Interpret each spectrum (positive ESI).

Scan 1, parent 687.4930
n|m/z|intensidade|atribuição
1|79.055|6|C6H7+
2|81.070|35|C6H9+
3|83.086|14|C6H11+
4|85.101|10|C6H13+
5|93.071|10|
6|95.086|42|C7H11+
7|97.102|8|C7H13+
8|107.087|6|
9|109.101|21|C8H13+
10|121.103|7|
11|123.118|12|
12|169.026|15|C4H10O5P+
13|313.274|8|C19H37O3+
14|447.353|6|
15|575.503|100|C37H67O4+
16|576.507|49|
17|577.509|8|
18|582.484|12|
Call: Ion formula probably C38H72O8P+. Another ion of the same compound would help confirm this. Estimated probability 0.88. Retention time: 400 s.

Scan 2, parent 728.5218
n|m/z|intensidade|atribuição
1|79.054|11|C6H7+
2|81.070|49|C6H9+
3|83.086|11|C6H11+
4|93.070|14|C7H9+
5|95.086|43|C7H11+
6|97.101|7|C7H13+
7|107.086|11|C8H11+
8|109.101|22|C8H13+
9|121.101|12|C9H13+
10|123.117|13|C9H15+
11|133.101|8|C10H13+
12|135.117|8|C10H15+
13|169.026|15|C4H10O5P+
14|263.236|9|C18H31O+
15|575.504|19|C37H67O4+
16|599.503|100|C39H67O4+
17|600.507|52|
18|601.516|27|C39H69O4+
Call: [M+NH4]+ of C40H71O8P; probably CCCCCC=CCC=CCCCCCCCC(=O)OCC(COP(=O)(O)OC)OC(=O)CCCCCCCC=CCC=CCCCCC or a near isomer. Estimated probability 0.72. Retention time: 399 s.
Chance of each structure for C40H71O8P [M+NH4]+: CCCCCC=CCC=CCCCCCCCC(=O)OCC(COP(=O)(O)OC)OC(=O)CCCCCCCC=CCC=CCCCCC (0.72) | CCC=CCC=CCC=CCCCCCCCCCC(=O)OC(COC(=O)CCCCCCCC=CCCCCCC)COP(=O)(O)OC (0.03) | none of these (0.25)

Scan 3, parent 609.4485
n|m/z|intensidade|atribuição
1|81.071|2|C6H9+
2|95.086|3|C7H11+
3|107.087|1|C8H11+
4|109.102|1|C8H13+
5|123.118|1|
6|147.119|2|
7|262.257|3|
8|281.299|1|
9|282.279|7|
10|309.331|3|
11|310.316|7|
12|327.343|1|
13|329.212|1|C21H29O3+
14|329.248|1|C22H33O2+
15|331.224|23|C19H32NaO3+
16|332.233|4|
17|565.575|2|
18|609.449|100|precursor
Call: Ion formula probably C37H62NaO5+. Retention time: 398 s.

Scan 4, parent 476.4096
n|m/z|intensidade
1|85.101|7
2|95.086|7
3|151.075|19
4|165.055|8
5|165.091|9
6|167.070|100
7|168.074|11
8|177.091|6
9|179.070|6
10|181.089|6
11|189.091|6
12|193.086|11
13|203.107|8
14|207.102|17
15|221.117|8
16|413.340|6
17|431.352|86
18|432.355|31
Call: Precursor loses C2H7N to 431.352. By mass alone: 95.086 C7H11+, 85.101 C6H13+. No confident formula. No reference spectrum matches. Retention time: 398 s.

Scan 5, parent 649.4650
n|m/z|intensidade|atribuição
1|81.070|21|C6H9+
2|93.070|9|C7H9+
3|95.086|26|C7H11+
4|99.080|8|C6H11O+
5|107.086|10|C8H11+
6|109.101|13|C8H13+
7|121.101|8|C9H13+
8|147.117|10|C11H15+
9|213.076|31|C10H13O5+
10|279.231|10|C18H31O2+
11|337.273|44|
12|353.269|15|C21H37O4+
13|477.317|8|C26H46NaO6+
14|582.486|64|
15|583.490|18|
16|589.443|10|C34H62NaO6+ loss of C2H4O2
17|615.500|15|
18|649.465|100|precursor
Call: Likely formula C36H66O8 ([M+Na]+, ion C36H66NaO8+). Likely class: Carboxylic acids and derivatives. A better scan would help confirm this. Estimated probability 0.84. Retention time: 399 s.

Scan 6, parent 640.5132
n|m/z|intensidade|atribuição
1|95.086|30|C7H11+
2|97.101|28|C7H13+
3|109.101|30|C8H13+
4|125.096|30|C8H13O+
5|156.066|77|C7H10NO3+
6|184.060|47|C8H10NO4+
7|193.050|55|C10H9O4+
8|202.071|41|C8H12NO5+
9|211.060|38|C10H11O5+
10|264.273|23|
11|282.279|29|C18H36NO+
12|291.195|43|C18H27O3+
13|309.205|100|C18H29O4+
14|310.209|26|
15|341.232|49|C19H33O5+
16|426.321|28|C24H44NO5+
17|622.616|44|
18|623.611|25|
Call: Likely formula C37H69NO7 ([M+H]+, ion C37H70NO7+). Estimated probability 0.79. Retention time: 397 s.

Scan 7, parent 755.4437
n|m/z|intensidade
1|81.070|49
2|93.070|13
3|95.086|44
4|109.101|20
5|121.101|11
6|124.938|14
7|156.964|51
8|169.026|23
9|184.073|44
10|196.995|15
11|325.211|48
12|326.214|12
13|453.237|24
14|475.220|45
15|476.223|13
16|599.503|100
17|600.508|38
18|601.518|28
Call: By mass alone: 121.101 C9H13+, 109.101 C8H13+, 95.086 C7H11+, 93.070 C7H9+, 81.070 C6H9+. No confident formula. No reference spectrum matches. Retention time: 400 s.

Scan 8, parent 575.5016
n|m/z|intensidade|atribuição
1|79.055|10|C6H7+
2|81.070|71|C6H9+
3|83.086|24|C6H11+
4|85.101|26|C6H13+
5|93.070|15|C7H9+
6|95.086|72|C7H11+
7|97.101|24|C7H13+
8|105.001|71|
9|107.085|12|C8H11+
10|109.101|36|C8H13+
11|111.117|8|C8H15+
12|121.101|12|C9H13+
13|123.117|18|C9H15+
14|133.101|8|C10H13+
15|137.133|9|C10H17+
16|239.237|9|C16H31O+
17|447.345|11|C28H47O4+
18|575.504|100|precursor
Call: Ion formula probably C37H67O4+. The call may need more than this one scan. Estimated probability 0.52. Retention time: 398 s.

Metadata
Sample origin: Zea mays with Bacillus subtilis
MS platform: Q-Exactive
Preparation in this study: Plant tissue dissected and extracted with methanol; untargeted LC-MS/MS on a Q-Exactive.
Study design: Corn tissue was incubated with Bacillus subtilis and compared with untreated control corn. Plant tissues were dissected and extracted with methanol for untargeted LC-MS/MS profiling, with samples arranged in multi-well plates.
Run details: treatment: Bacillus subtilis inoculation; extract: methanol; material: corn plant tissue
Study: Corn-Bacillus Interaction V
